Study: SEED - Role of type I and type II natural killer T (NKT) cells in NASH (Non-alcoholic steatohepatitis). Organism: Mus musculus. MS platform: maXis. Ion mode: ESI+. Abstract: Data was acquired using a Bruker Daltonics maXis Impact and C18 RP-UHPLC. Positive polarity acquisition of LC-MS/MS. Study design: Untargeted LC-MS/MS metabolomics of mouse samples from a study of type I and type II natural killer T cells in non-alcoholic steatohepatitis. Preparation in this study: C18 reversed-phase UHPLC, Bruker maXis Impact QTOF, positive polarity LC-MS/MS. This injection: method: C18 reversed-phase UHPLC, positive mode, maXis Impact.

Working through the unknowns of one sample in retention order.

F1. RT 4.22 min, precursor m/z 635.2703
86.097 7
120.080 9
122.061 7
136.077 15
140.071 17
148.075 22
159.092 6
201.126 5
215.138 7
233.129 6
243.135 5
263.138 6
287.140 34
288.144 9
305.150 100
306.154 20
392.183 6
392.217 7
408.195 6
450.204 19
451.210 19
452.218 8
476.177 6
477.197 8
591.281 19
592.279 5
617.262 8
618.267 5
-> Likely formula C33H38N4O9 ([M+H]+, ion C33H39N4O9+). Class: Tetrapyrroles and derivatives.
Peak formulas, by exact mass: 617.262 C33H37N4O8+ (loss of H2O); 591.281 C32H39N4O7+ (loss of CO2); 452.218 C25H30N3O5+; 451.210 C25H29N3O5+•; 450.204 C25H28N3O5+; 392.183 C19H26N3O6+; 305.150 C16H21N2O4+; 287.140 C16H19N2O3+; 243.135 C11H19N2O4+; 233.129 C13H17N2O2+; 159.092 C10H11N2+; 148.075 C9H10NO+; 140.071 C7H10NO2+; 136.077 C8H10NO+; 122.061 C7H8NO+; 120.080 C8H10N+; 86.097 C5H12N+

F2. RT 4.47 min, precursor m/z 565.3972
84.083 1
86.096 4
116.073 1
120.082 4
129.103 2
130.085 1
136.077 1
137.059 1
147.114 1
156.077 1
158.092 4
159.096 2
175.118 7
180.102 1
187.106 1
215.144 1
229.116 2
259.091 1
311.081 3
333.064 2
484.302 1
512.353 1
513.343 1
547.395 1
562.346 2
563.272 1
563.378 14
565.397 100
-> By mass alone: 156.077 C6H10N3O2+, 129.103 C6H13N2O+, 86.096 C5H12N+.

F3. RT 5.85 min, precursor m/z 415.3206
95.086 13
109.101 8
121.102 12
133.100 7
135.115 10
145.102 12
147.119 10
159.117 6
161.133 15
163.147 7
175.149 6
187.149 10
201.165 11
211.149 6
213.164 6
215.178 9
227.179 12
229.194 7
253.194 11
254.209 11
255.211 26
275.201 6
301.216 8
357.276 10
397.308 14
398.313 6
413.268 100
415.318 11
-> By mass alone: 161.133 C12H17+, 159.117 C12H15+, 95.086 C7H11+.

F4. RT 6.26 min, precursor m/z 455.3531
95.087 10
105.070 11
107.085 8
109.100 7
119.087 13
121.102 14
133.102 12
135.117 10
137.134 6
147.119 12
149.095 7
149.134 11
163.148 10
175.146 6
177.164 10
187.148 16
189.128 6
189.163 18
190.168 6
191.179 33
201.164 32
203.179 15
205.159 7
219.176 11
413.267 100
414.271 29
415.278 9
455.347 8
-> By mass alone: 163.148 C12H19+, 135.117 C10H15+, 133.102 C10H13+, 121.102 C9H13+, 105.070 C8H9+.
